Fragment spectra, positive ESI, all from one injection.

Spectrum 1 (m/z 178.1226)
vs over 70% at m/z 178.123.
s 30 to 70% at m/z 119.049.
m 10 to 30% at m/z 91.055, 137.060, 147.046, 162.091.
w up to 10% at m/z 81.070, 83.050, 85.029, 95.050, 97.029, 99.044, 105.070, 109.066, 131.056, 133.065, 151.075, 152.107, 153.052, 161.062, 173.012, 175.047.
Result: Losses from the precursor: C2H7N to 133.065, C3H9N to 119.049. Ion C11H16NO+, likely [M+H]+ of C11H15NO; structure open. RT 0.6 min.

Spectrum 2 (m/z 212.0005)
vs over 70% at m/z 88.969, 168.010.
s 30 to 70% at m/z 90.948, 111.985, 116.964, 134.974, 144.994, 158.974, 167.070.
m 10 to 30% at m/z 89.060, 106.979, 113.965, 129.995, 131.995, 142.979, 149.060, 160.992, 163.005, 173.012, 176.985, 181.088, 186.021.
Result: Likely iron adduct ion: FeC7H10NO3+. RT 0.6 min.

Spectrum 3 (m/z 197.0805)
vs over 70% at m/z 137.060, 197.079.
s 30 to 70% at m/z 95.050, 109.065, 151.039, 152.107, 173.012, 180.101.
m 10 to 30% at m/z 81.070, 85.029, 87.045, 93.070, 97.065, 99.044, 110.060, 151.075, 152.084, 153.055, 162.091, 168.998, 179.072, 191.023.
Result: Losses from the precursor: CH2O2 to 151.075, C2H6O to 151.039, C2H4O2 to 137.060. Low-mass fragments fit 153.055 C8H9O3+, 109.065 C7H9O+, 99.044 C5H7O2+, 97.065 C6H9O+, 95.050 C6H7O+, 93.070 C7H9+, 85.029 C4H5O2+, 81.070 C6H9+. Formula: undetermined. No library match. RT 0.5 min.

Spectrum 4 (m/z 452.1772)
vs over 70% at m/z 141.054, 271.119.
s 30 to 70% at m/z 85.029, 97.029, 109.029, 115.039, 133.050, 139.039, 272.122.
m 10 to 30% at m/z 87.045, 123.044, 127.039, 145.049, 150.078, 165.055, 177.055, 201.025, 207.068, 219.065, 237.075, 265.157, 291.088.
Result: [M+NH4]+ of C18H26O12; a weak lead is COc1cc(OC2OC(COC3OCC(O)(CO)C3O)C(O)C(O)C2O)ccc1O or something close to it. RT 0.6 min.

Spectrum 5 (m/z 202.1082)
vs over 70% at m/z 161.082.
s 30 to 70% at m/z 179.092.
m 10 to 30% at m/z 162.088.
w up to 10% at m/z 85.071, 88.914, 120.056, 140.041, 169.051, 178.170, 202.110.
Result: The ion is C10H12N5+. A better scan would help confirm this. RT 0.1 min.

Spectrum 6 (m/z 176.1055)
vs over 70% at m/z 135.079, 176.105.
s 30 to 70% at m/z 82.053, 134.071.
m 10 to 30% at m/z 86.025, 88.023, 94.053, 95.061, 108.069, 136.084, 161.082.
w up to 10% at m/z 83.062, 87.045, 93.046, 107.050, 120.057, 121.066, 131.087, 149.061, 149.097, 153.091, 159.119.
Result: Low-mass fragments fit 161.082 C8H9N4+, 134.071 C7H8N3+. Formula: undetermined. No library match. RT 0.0 min.

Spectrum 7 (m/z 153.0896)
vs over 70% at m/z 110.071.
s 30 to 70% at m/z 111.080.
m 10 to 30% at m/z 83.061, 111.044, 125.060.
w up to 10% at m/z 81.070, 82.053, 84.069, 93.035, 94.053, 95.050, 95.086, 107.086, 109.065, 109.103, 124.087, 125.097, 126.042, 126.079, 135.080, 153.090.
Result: Losses from the precursor: C2H2O to 111.080. Fragments: 125.060 C7H9O2+, 111.080 C7H11O+, 111.044 C6H7O2+, 95.050 C6H7O+. Ion C9H13O2+, likely [M+H]+ of C9H12O2; structure open. RT 0.1 min.

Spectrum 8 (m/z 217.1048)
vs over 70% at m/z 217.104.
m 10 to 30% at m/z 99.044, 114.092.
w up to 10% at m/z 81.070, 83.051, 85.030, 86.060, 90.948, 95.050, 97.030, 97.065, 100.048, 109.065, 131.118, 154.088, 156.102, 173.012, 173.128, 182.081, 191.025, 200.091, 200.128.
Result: Low-mass fragments fit 114.092 C6H12NO+, 86.060 C4H8NO+, 81.070 C6H9+. Formula: undetermined. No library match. RT 0.5 min.

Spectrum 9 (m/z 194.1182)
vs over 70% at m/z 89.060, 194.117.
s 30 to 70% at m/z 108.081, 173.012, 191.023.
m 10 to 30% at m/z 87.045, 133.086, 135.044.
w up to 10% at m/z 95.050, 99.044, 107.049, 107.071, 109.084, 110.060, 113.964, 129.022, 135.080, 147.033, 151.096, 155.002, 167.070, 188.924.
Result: Losses from the precursor: C3H9N to 135.044. Ion formula probably C11H16NO2+. A better scan would help confirm this. RT 0.5 min.

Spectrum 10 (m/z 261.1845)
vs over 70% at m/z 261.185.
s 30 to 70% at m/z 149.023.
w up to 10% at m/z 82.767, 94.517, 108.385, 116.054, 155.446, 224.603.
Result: Ion formula probably C17H25O2+. A better scan would help confirm this. RT 0.2 min.

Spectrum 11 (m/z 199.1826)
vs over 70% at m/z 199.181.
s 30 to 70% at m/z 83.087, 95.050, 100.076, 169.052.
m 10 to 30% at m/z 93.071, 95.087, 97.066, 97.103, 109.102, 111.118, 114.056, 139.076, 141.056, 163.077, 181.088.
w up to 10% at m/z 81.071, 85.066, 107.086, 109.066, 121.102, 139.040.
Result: Low-mass fragments fit 100.076 C5H10NO+. Formula: undetermined. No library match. RT 0.5 min.

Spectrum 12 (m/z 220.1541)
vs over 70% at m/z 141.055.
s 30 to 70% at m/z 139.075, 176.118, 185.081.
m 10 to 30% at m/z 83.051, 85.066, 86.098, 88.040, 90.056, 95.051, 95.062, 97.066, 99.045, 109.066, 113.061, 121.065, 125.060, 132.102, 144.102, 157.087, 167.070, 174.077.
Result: Ion formula probably C10H22NO4+. A better scan would help confirm this. Some main peaks are unassigned, so the spectrum may be mixed. RT 0.6 min.

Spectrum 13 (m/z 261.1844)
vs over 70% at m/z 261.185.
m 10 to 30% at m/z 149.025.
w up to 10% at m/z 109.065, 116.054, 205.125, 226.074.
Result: Ion formula probably C17H25O2+. RT 0.1 min.

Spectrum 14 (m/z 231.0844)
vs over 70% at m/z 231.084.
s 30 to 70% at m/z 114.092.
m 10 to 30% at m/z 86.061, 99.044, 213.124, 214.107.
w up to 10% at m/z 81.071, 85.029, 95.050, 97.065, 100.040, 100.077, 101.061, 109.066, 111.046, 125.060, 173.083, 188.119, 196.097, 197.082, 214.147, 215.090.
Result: Ion formula probably C8H16NaO6+. This ion alone may not settle the call. RT 0.6 min.

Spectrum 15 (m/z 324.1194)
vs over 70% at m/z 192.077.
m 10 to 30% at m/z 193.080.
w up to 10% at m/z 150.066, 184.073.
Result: Losses from the precursor: C5H8O4 to 192.077. Ranked ion formulas (unconfirmed): C14H18N3O6+ (score 0.31, explains 85%). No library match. RT 0.5 min.

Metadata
Listed for the study as a whole: Homo sapiens, environmental samples
Acquired on: Orbitrap (Q-Exactive)
Preparation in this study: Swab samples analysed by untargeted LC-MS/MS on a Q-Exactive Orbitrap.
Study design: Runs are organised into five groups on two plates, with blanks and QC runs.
Run details: material: swab
